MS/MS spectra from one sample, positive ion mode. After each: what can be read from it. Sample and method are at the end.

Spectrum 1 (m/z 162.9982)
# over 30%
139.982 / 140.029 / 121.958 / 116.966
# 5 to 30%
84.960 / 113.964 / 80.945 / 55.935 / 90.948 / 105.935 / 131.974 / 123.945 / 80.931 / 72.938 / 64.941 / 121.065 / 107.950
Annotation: Reads as inorganic or metal-containing ion. Estimated probability 0.80. Retention 9.9 min.

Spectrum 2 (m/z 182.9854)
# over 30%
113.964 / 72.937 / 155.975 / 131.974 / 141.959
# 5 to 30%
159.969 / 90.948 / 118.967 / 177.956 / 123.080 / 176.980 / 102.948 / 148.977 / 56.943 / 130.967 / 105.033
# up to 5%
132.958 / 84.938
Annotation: Reads as inorganic or metal-containing ion. Estimated probability 0.80. Retention 9.9 min.

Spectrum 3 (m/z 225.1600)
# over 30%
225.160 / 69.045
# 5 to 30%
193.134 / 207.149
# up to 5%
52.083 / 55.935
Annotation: Likely formula C12H20N2O2 ([M+H]+, ion C12H21N2O2+). Estimated probability 0.87. Retention 9.9 min.
Peaks:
- 225.160: C12H21N2O2+ precursor
- 207.149: C12H19N2O+
- 193.134: C11H17N2O+
- 69.045: C3H5N2+

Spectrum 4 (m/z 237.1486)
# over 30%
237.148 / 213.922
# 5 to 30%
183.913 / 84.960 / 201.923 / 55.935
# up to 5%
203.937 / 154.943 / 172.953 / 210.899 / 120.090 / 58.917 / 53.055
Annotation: Reads as inorganic or metal-containing ion. Estimated probability 0.80. Retention 10.0 min.

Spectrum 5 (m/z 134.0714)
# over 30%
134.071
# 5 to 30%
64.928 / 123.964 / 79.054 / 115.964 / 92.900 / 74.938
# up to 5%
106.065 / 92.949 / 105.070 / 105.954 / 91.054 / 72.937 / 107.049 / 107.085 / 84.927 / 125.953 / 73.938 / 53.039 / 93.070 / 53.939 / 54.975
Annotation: Best ion formula, uncertain: C7H8N3+. The call may need more than this one scan. Retention 10.0 min.

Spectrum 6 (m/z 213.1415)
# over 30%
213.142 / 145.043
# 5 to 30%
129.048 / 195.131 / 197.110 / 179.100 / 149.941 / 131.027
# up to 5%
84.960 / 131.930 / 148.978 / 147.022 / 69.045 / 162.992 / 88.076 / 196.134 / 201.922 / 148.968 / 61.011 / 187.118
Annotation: Neutral losses: H2O to 195.131. By mass alone: 69.045 C3H5N2+. Retention 10.1 min.

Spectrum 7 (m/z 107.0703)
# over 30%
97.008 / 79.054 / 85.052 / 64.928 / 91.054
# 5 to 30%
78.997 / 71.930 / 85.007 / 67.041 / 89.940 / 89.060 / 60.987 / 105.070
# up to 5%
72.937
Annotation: Best ion formula, uncertain: C4H11O3+. The call may need more than this one scan. Much of the strong signal is not assigned to this ion. Retention 10.1 min.

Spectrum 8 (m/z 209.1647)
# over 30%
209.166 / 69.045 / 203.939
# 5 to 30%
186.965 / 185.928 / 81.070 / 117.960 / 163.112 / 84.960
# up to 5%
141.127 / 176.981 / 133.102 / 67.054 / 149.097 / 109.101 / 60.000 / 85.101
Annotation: Likely formula C12H20N2O ([M+H]+, ion C12H21N2O+). Retention 10.1 min.

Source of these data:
Acquired on: Q Exactive
Run type: blank
Dataset: ABX 3D Mouse Plates 22-28
